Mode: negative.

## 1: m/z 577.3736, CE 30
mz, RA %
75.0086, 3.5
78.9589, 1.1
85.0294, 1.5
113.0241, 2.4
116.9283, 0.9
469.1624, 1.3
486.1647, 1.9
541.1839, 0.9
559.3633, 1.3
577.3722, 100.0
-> Neutral losses: H2O to 559.3633. Tentative composition C33H53O8-. Eluted at 361 s.

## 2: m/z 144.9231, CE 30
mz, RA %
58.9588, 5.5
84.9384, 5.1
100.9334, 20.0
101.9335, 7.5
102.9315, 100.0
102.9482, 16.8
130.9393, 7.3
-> Likely inorganic or metal-containing ion. Eluted at 361 s.

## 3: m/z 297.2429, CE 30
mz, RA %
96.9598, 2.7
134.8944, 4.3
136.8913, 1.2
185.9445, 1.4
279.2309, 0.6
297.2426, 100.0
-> Composition C18H33O3-; not identified further. Possibly formed in the source. Eluted at 361 s.

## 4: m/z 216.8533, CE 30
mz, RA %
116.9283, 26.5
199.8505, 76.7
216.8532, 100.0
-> Likely inorganic or metal-containing ion. Eluted at 361 s.

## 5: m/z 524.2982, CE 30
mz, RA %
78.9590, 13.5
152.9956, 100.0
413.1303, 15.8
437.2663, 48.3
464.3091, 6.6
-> Tentatively the lipid LPS 18:0 (C24H48NO9P, [M-H]-). Eluted at 360 s.

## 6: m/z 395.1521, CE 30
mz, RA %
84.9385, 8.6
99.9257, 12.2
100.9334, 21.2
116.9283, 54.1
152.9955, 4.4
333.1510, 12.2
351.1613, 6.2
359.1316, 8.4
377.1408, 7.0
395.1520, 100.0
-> Neutral losses: H2O to 377.1408, 2 H2O to 359.1316, CO2 to 351.1613. No formula scored well. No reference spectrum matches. Eluted at 361 s.

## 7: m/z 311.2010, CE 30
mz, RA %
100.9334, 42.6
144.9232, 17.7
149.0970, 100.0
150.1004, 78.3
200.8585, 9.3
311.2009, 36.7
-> C21H27O2-; most likely C21H28O2 as [M-H]-. No structure assigned. Much of the strong signal is not assigned to this ion. Eluted at 362 s.

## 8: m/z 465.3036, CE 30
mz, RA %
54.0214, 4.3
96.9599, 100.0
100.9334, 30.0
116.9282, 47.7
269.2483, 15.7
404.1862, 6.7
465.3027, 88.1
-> Tentatively cholesterol sulfate, CC(C)CCCC(C)C1CCC2C3CC=C4CC(OS(=O)(=O)O)CCC4(C)C3CCC12C or a related isomer (C27H46O4S, [M-H]-). Eluted at 361 s.
Ranked candidates for C27H46O4S [M-H]-: cholesterol sulfate, CC(C)CCCC(C)C1CCC2C3CC=C4CC(OS(=O)(=O)O)CCC4(C)C3CCC12C (0.33); CC(CCC(C)(C)C)C1CCC2C3CC=C4CC(OS(=O)(=O)O)CCC4(C)C3CCC12C (0.04); other (0.63)

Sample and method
Species: Mus musculus
Instrument: Thermo Orbitrap Exploris 120
Material: ileal contents
Extract: 80% methanol-water
Dose: 24 mg/kg
Strain: C57BL/6J
Time: 8 weeks
Treatment: sodium fluoride (gavage)
Title: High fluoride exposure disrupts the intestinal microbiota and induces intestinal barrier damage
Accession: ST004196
